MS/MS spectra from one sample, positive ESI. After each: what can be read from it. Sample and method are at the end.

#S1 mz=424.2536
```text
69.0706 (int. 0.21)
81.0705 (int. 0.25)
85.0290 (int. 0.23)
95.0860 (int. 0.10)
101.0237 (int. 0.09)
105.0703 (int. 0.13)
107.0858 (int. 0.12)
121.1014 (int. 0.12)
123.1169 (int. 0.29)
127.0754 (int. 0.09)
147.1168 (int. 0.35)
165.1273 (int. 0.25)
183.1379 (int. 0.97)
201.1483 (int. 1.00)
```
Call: Likely formula C19H34O9 ([M+NH4]+, ion C19H38NO9+). Energy setting: 27.5.
Peaks: m/z 201.1483 C11H21O3+; m/z 183.1379 C11H19O2+; m/z 165.1273 C11H17O+; m/z 147.1168 C11H15+; m/z 127.0754 C7H11O2+; m/z 123.1169 C9H15+; m/z 121.1014 C9H13+; m/z 107.0858 C8H11+; m/z 105.0703 C8H9+; m/z 101.0237 C4H5O3+; m/z 95.0860 C7H11+; m/z 85.0290 C4H5O2+; m/z 81.0705 C6H9+; m/z 69.0706 C5H9+

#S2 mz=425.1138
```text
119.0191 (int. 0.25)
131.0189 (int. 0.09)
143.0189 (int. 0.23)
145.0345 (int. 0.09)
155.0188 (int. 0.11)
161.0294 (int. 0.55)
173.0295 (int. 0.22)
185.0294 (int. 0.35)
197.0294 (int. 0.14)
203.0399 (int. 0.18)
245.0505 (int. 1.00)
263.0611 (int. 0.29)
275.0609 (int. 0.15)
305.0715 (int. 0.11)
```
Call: Neutral losses: C6H10O5 to 263.0611, C6H12O6 to 245.0505. Energy setting: 27.5.

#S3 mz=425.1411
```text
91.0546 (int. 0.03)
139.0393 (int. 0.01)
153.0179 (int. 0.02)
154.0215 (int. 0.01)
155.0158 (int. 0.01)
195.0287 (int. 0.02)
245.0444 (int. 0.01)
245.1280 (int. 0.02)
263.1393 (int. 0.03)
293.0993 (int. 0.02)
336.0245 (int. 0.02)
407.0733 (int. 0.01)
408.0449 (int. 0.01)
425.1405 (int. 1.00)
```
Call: Neutral losses: C5H8O4 to 293.0993. By mass alone: 139.0393 C7H7O3+, 91.0546 C7H7+. Possible markers: 91.0546 (benzyl or tropylium). Energy setting: 27.5.

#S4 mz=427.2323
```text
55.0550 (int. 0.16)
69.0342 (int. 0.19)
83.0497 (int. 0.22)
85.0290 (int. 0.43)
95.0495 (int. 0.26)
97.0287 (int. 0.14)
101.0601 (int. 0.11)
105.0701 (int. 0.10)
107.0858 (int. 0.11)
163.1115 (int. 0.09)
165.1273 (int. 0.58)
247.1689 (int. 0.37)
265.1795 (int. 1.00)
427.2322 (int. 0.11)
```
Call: Likely formula C22H34O8 ([M+H]+, ion C22H35O8+). Energy setting: 27.5.
Peaks: m/z 427.2322 C22H35O8+ (precursor); m/z 265.1795 C16H25O3+; m/z 247.1689 C16H23O2+; m/z 165.1273 C11H17O+; m/z 163.1115 C11H15O+; m/z 107.0858 C8H11+; m/z 105.0701 C8H9+; m/z 101.0601 C5H9O2+; m/z 97.0287 C5H5O2+; m/z 95.0495 C6H7O+; m/z 85.0290 C4H5O2+; m/z 83.0497 C5H7O+; m/z 69.0342 C4H5O+; m/z 55.0550 C4H7+

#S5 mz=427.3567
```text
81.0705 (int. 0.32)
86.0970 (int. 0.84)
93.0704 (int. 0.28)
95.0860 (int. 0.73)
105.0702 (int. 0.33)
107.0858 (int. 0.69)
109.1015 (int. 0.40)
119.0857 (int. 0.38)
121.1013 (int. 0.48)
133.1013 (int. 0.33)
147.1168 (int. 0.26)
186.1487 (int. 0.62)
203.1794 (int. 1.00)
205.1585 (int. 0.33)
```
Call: By mass alone: 147.1168 C11H15+, 133.1013 C10H13+, 121.1013 C9H13+, 119.0857 C9H11+, 109.1015 C8H13+, 107.0858 C8H11+, 105.0702 C8H9+, 95.0860 C7H11+, 93.0704 C7H9+, 86.0970 C5H12N+, 81.0705 C6H9+. Possible markers: 86.0970 (leucine or isoleucine immonium). Energy setting: 27.5.

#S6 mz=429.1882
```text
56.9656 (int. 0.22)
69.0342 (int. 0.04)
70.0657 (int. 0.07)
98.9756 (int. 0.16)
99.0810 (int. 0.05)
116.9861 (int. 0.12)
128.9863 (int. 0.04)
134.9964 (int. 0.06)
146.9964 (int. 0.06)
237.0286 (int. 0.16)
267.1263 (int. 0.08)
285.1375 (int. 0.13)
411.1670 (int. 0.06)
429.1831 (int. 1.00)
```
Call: By mass alone: 99.0810 C6H11O+, 70.0657 C4H8N+. Possible markers: 70.0657 (proline immonium). Energy setting: 27.5.

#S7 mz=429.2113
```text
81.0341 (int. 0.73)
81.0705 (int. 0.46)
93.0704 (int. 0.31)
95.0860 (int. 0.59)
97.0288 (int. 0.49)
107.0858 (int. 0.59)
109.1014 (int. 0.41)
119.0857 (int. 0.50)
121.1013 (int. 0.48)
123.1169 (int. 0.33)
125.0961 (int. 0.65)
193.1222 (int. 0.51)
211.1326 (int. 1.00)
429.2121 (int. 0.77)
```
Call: Tentative composition C21H33O9+. Energy setting: 27.5.
Peaks: m/z 429.2121 C21H33O9+ (precursor); m/z 211.1326 C12H19O3+; m/z 193.1222 C12H17O2+; m/z 125.0961 C8H13O+; m/z 123.1169 C9H15+; m/z 121.1013 C9H13+; m/z 119.0857 C9H11+; m/z 109.1014 C8H13+; m/z 107.0858 C8H11+; m/z 97.0288 C5H5O2+; m/z 95.0860 C7H11+; m/z 93.0704 C7H9+; m/z 81.0705 C6H9+; m/z 81.0341 C5H5O+

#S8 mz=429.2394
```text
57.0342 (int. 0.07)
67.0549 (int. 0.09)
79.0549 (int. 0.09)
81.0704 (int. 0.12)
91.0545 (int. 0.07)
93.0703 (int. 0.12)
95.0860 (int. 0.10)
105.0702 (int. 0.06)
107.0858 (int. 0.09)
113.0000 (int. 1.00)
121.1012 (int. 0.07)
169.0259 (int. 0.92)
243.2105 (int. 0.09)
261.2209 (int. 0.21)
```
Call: Formula candidates: C22H38O6P+, score 0.64; C27H34NaO3+, score 0.09. Top candidate: [M+H]+ of C22H37O6P. Under C22H38O6P+: fragment formulas: 261.2209 C18H29O+, 243.2105 C18H27+, 169.0259 C4H10O5P+, 121.1012 C9H13+, 113.0000 CH6O4P+, 107.0858 C8H11+, 105.0702 C8H9+, 95.0860 C7H11+, 93.0703 C7H9+, 91.0545 C7H7+, 81.0704 C6H9+, 79.0549 C6H7+, 67.0549 C5H7+, 57.0342 C3H5O+. Energy setting: 27.5.

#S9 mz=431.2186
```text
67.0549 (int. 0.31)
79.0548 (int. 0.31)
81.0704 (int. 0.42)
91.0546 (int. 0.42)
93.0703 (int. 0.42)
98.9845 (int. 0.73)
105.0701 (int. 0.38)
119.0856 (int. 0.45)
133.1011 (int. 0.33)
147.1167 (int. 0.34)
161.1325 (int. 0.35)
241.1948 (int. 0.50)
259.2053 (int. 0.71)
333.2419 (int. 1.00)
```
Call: Probably LPA 18:4, C21H35O7P, as [M+H]+. Energy setting: 27.5.
Peaks: m/z 333.2419 C21H33O3+; m/z 259.2053 C18H27O+; m/z 241.1948 C18H25+; m/z 161.1325 C12H17+; m/z 147.1167 C11H15+; m/z 133.1011 C10H13+; m/z 119.0856 C9H11+; m/z 105.0701 C8H9+; m/z 98.9845 H4O4P+; m/z 93.0703 C7H9+; m/z 91.0546 C7H7+; m/z 81.0704 C6H9+; m/z 79.0548 C6H7+; m/z 67.0549 C5H7+

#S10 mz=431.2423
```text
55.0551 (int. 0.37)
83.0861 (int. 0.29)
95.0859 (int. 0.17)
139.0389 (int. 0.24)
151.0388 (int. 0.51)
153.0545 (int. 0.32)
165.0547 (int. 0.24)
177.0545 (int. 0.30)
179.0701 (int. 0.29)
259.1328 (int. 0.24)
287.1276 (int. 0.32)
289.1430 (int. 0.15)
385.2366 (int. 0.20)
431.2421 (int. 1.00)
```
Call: [M+H-H2O]+ of C25H36O7; a weak lead is O=C(O)C1(CCCCCCc2c(O)cc(O)c(O)c2CCCCCC2(C(=O)O)CC2)CC1 or something close to it. Energy setting: 27.5.
Ranked candidates for C25H36O7 [M+H-H2O]+: O=C(O)C1(CCCCCCc2c(O)cc(O)c(O)c2CCCCCC2(C(=O)O)CC2)CC1: 0.13; O=C(O)C1(CCCCCCc2cc(O)c(O)c(O)c2CCCCCC2(C(=O)O)CC2)CC1: 0.09; O=C(O)C1(CCCCCCc2c(O)c(O)cc(O)c2CCCCCC2(C(=O)O)CC2)CC1: 0.07; O=C(O)C1(CCCCCCc2c(CCCCCC3(C(=O)O)CC3)cc(O)c(O)c2O)CC1: 0.07; none of these: 0.64
Peaks: m/z 431.2421 C25H35O6+ (precursor); m/z 385.2366 C24H33O4+; m/z 289.1430 C17H21O4+; m/z 287.1276 C17H19O4+; m/z 259.1328 C16H19O3+; m/z 179.0701 C10H11O3+; m/z 177.0545 C10H9O3+; m/z 165.0547 C9H9O3+; m/z 153.0545 C8H9O3+; m/z 151.0388 C8H7O3+; m/z 139.0389 C7H7O3+; m/z 95.0859 C7H11+; m/z 83.0861 C6H11+; m/z 55.0551 C4H7+

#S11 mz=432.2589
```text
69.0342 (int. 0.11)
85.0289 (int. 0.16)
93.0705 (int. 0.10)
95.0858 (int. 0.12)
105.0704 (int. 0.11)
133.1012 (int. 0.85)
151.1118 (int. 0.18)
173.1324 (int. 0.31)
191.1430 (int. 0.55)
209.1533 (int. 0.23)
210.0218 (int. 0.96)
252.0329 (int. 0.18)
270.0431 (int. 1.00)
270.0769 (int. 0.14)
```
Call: Likely formula C21H34O8 ([M+NH4]+, ion C21H38NO8+). Energy setting: 27.5.
Peaks: m/z 209.1533 C13H21O2+; m/z 191.1430 C13H19O+; m/z 173.1324 C13H17+; m/z 151.1118 C10H15O+; m/z 133.1012 C10H13+; m/z 105.0704 C8H9+; m/z 95.0858 C7H11+; m/z 93.0705 C7H9+; m/z 85.0289 C4H5O2+; m/z 69.0342 C4H5O+

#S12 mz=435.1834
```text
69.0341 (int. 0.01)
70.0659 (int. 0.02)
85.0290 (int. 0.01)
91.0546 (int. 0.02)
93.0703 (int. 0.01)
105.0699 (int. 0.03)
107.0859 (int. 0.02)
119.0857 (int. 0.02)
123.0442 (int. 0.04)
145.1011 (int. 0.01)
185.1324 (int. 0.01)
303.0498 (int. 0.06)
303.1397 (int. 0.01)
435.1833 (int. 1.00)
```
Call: By mass alone: 145.1011 C11H13+, 123.0442 C7H7O2+, 119.0857 C9H11+, 107.0859 C8H11+, 105.0699 C8H9+, 93.0703 C7H9+, 91.0546 C7H7+, 85.0290 C4H5O2+. Possible markers: 91.0546 (benzyl or tropylium). Energy setting: 27.5.

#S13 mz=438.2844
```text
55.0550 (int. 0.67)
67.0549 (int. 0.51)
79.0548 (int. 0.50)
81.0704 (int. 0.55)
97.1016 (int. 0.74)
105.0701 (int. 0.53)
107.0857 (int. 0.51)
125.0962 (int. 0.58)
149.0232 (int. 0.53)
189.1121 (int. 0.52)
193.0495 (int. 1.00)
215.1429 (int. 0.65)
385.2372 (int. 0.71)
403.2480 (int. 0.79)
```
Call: Tentative composition C24H40NO6+. Energy setting: 27.5.
Peaks: m/z 403.2480 C24H35O5+; m/z 385.2372 C24H33O4+; m/z 215.1429 C15H19O+; m/z 193.0495 C10H9O4+; m/z 189.1121 C9H17O4+; m/z 149.0232 C8H5O3+; m/z 125.0962 C8H13O+; m/z 107.0857 C8H11+; m/z 105.0701 C8H9+; m/z 97.1016 C7H13+; m/z 81.0704 C6H9+; m/z 79.0548 C6H7+; m/z 67.0549 C5H7+; m/z 55.0550 C4H7+

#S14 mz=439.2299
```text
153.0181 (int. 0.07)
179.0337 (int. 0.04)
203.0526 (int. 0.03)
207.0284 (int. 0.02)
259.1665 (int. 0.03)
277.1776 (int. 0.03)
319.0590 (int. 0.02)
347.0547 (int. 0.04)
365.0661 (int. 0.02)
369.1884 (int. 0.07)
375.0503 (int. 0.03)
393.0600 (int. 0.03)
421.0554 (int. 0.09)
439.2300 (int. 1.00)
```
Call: Tentative composition C21H36NaO8+. Energy setting: 27.5.
Ranked candidates for C21H36O8 [M+Na]+: Dendroside a, CC1CCC2C1C1C(CCC2(O)COC2OC(CO)C(O)C(O)C2O)C1(C)CO: 0.10; none of these: 0.90
Peaks: m/z 439.2300 C21H36NaO8+ (precursor); m/z 369.1884 C17H30NaO7+; m/z 277.1776 C15H26NaO3+; m/z 259.1665 C15H24NaO2+; m/z 207.0284 C10H7O5+; m/z 203.0526 C6H12NaO6+; m/z 179.0337 C9H7O4+; m/z 153.0181 C7H5O4+

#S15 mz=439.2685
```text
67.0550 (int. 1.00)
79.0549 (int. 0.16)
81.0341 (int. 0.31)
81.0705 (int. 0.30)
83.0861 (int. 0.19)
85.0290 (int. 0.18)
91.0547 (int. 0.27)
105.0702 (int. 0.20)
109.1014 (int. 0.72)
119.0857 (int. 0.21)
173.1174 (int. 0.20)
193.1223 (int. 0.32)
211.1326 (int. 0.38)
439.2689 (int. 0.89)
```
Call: Likely formula C24H38O7 ([M+H]+, ion C24H39O7+). Energy setting: 27.5.
Peaks: m/z 439.2689 C24H39O7+ (precursor); m/z 211.1326 C12H19O3+; m/z 193.1223 C12H17O2+; m/z 173.1174 C9H17O3+; m/z 119.0857 C9H11+; m/z 109.1014 C8H13+; m/z 105.0702 C8H9+; m/z 91.0547 C7H7+; m/z 85.0290 C4H5O2+; m/z 83.0861 C6H11+; m/z 81.0705 C6H9+; m/z 81.0341 C5H5O+; m/z 79.0549 C6H7+; m/z 67.0550 C5H7+

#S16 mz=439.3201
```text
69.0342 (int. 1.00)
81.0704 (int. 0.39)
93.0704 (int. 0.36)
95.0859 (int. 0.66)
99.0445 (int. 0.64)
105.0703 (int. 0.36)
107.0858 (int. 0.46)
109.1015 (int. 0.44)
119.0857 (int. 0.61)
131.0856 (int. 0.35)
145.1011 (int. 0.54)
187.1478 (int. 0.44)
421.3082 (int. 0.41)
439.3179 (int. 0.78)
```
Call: By mass alone: 145.1011 C11H13+, 131.0856 C10H11+, 119.0857 C9H11+, 109.1015 C8H13+, 107.0858 C8H11+, 105.0703 C8H9+, 99.0445 C5H7O2+, 95.0859 C7H11+, 93.0704 C7H9+, 81.0704 C6H9+. Energy setting: 27.5.

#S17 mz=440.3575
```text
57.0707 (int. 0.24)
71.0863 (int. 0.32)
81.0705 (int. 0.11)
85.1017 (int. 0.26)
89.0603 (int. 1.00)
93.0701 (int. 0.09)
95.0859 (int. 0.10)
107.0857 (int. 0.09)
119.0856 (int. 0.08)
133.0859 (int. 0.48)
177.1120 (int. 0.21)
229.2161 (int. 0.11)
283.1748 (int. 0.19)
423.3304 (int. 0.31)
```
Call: [M+NH4]+ of C22H46O7; a weak lead is CCCCCCCCCCOCCOCCOCCOCCOCCOCCO or something close to it. Energy setting: 27.5.
Ranked candidates for C22H46O7 [M+NH4]+: CCCCCCCCCCOCCOCCOCCOCCOCCOCCO: 0.60; CC(C)CCCCCCCOCCOCCOCCOCCOCCOCCO: 0.06; none of these: 0.34
Peaks: m/z 423.3304 C22H47O7+; m/z 283.1748 C12H27O7+; m/z 229.2161 C14H29O2+; m/z 177.1120 C8H17O4+; m/z 133.0859 C6H13O3+; m/z 119.0856 C9H11+; m/z 107.0857 C8H11+; m/z 95.0859 C7H11+; m/z 93.0701 C7H9+; m/z 89.0603 C4H9O2+; m/z 85.1017 C6H13+; m/z 81.0705 C6H9+; m/z 71.0863 C5H11+; m/z 57.0707 C4H9+

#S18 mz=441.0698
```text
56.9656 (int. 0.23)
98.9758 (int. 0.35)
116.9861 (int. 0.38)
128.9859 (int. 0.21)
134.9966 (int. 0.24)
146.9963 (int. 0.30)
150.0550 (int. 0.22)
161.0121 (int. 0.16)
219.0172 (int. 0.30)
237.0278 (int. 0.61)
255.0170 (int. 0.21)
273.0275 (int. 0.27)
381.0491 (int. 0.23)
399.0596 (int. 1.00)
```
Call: Reads as calcium adduct ion (CaC17H21O11+). Energy setting: 27.5.

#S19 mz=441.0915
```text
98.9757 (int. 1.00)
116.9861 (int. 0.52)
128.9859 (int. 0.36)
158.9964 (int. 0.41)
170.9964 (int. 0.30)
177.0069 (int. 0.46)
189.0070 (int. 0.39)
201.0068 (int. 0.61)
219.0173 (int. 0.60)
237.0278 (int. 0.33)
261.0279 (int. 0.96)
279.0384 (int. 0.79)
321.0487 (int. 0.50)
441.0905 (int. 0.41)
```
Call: Reads as metal adduct ion. Energy setting: 27.5.

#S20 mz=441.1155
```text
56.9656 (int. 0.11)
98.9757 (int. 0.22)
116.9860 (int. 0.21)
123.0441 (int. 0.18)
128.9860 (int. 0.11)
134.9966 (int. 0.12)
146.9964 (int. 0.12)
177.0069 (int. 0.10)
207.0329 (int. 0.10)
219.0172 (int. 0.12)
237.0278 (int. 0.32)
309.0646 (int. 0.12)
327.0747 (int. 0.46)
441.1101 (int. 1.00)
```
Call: By mass alone: 123.0441 C7H7O2+. Energy setting: 27.5.

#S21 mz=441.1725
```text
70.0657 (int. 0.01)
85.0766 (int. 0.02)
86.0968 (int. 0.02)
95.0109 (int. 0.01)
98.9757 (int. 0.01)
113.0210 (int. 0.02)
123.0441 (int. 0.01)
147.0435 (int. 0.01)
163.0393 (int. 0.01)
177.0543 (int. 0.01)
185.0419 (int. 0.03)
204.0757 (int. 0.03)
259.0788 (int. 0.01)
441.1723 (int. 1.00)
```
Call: By mass alone: 123.0441 C7H7O2+, 86.0968 C5H12N+, 85.0766 C4H9N2+, 70.0657 C4H8N+. Possible markers: 86.0968 (leucine or isoleucine immonium), 70.0657 (proline immonium). Formula candidates: C17H25N6O8+, score 0.13. Energy setting: 27.5.

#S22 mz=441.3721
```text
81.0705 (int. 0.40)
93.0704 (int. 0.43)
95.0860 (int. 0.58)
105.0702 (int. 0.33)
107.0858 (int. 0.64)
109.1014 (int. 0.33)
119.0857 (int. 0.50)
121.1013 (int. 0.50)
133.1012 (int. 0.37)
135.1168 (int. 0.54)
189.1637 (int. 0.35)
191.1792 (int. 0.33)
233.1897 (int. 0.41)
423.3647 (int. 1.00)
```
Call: Likely formula C30H48O2 ([M+H]+, ion C30H49O2+). Energy setting: 27.5.
Ranked candidates: Soyaspongenol C, CC1(C)C=CC2(C)CCC3(C)C(=CCC4C5(C)CCC(O)C(C)(CO)C5CCC43C)C2C1 as [M+H]+: 0.28; soyasapogenol B, CC1(C)CC(O)C2(C)CCC3(C)C(=CCC4C5(C)CCC(O)C(C)(CO)C5CCC43C)C2C1 as [M+H-H2O]+: 0.08; CC1C(=O)CCC2C1(C)CCC1C2(C)CCC2(C)C3CC(C)(CO)CCC3(CO)CCC12C as [M+H-H2O]+: 0.03; none of these: 0.61
Peaks: m/z 233.1897 C16H25O+; m/z 191.1792 C14H23+; m/z 189.1637 C14H21+; m/z 135.1168 C10H15+; m/z 133.1012 C10H13+; m/z 121.1013 C9H13+; m/z 119.0857 C9H11+; m/z 109.1014 C8H13+; m/z 107.0858 C8H11+; m/z 105.0702 C8H9+; m/z 95.0860 C7H11+; m/z 93.0704 C7H9+; m/z 81.0705 C6H9+

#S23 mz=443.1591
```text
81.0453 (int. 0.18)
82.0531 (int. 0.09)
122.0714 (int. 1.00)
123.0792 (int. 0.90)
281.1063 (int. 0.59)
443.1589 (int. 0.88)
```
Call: Tentative composition C18H27N4O7S+. Energy setting: 27.5.
Ranked candidates for C18H26N4O7S [M+H]+: Cc1ncc(Cn2c(C)c(CCOC3OC(CO)C(O)C(O)C3O)sc2=O)c(N)n1 (in silico): 0.17; none of these: 0.83
Peaks: m/z 443.1589 C18H27N4O7S+ (precursor); m/z 281.1063 C12H17N4O2S+; m/z 123.0792 C6H9N3+•; m/z 122.0714 C6H8N3+; m/z 81.0453 C4H5N2+

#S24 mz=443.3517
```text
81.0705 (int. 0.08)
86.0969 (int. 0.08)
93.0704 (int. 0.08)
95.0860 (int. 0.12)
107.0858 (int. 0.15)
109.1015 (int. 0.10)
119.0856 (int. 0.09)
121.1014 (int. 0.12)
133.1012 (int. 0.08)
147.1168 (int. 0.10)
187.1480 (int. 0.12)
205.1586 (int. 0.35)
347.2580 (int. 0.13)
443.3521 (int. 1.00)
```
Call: By mass alone: 147.1168 C11H15+, 133.1012 C10H13+, 121.1014 C9H13+, 119.0856 C9H11+, 109.1015 C8H13+, 107.0858 C8H11+, 95.0860 C7H11+, 93.0704 C7H9+, 86.0969 C5H12N+. Possible markers: 86.0969 (leucine or isoleucine immonium). Energy setting: 27.5.

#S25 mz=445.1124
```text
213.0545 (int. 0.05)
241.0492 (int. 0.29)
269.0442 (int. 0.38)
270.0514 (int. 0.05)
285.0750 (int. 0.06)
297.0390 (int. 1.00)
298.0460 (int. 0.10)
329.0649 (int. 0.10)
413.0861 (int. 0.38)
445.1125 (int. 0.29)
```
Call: Likely formula C22H20O10 ([M+H]+, ion C22H21O10+). Energy setting: 27.5.
Peaks: m/z 445.1125 C22H21O10+ (precursor); m/z 413.0861 C21H17O9+; m/z 329.0649 C17H13O7+; m/z 297.0390 C16H9O6+; m/z 285.0750 C16H13O5+; m/z 269.0442 C15H9O5+; m/z 241.0492 C14H9O4+; m/z 213.0545 C13H9O3+

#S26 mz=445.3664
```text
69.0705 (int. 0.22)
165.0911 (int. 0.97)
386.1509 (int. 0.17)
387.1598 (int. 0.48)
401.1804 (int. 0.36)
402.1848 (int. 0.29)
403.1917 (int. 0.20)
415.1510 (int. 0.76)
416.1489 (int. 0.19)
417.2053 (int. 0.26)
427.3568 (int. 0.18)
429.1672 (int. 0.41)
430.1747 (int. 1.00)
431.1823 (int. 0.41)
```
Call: Tentative composition C29H49O3+. Energy setting: 27.5.

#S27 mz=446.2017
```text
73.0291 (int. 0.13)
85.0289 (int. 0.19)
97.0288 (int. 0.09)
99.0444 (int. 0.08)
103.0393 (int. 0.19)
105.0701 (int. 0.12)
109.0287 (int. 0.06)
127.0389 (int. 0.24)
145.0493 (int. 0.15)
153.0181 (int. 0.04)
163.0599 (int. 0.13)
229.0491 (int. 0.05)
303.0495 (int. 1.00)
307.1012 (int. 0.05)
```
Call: Tentative composition C20H32NO10+. Energy setting: 27.5.
Peaks: m/z 229.0491 C13H9O4+; m/z 163.0599 C6H11O5+; m/z 153.0181 C7H5O4+; m/z 145.0493 C6H9O4+; m/z 127.0389 C6H7O3+; m/z 109.0287 C6H5O2+; m/z 105.0701 C8H9+; m/z 103.0393 C4H7O3+; m/z 99.0444 C5H7O2+; m/z 97.0288 C5H5O2+; m/z 85.0289 C4H5O2+; m/z 73.0291 C3H5O2+

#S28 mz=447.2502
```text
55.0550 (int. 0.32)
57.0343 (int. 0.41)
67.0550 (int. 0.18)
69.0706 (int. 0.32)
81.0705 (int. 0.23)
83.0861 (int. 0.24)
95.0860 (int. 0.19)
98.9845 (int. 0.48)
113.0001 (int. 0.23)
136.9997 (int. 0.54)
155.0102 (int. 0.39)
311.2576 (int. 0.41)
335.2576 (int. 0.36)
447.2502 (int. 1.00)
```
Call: A weak lead: LPG 16:1, C22H43O9P, [M+H-2H2O]+. Energy setting: 27.5.
Peaks: m/z 447.2502 C22H40O7P+ (precursor); m/z 335.2576 C21H35O3+; m/z 311.2576 C19H35O3+; m/z 155.0102 C3H8O5P+; m/z 136.9997 C3H6O4P+; m/z 113.0001 CH6O4P+; m/z 98.9845 H4O4P+; m/z 95.0860 C7H11+; m/z 83.0861 C6H11+; m/z 81.0705 C6H9+; m/z 69.0706 C5H9+; m/z 67.0550 C5H7+; m/z 57.0343 C3H5O+; m/z 55.0550 C4H7+

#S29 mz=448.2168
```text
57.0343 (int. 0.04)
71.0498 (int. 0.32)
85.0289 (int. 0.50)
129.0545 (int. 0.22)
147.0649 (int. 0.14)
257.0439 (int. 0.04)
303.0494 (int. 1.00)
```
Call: Composition C20H34NO10+; not identified further. Energy setting: 27.5.
Peaks: m/z 147.0649 C6H11O4+; m/z 129.0545 C6H9O3+; m/z 85.0289 C4H5O2+; m/z 71.0498 C4H7O+; m/z 57.0343 C3H5O+
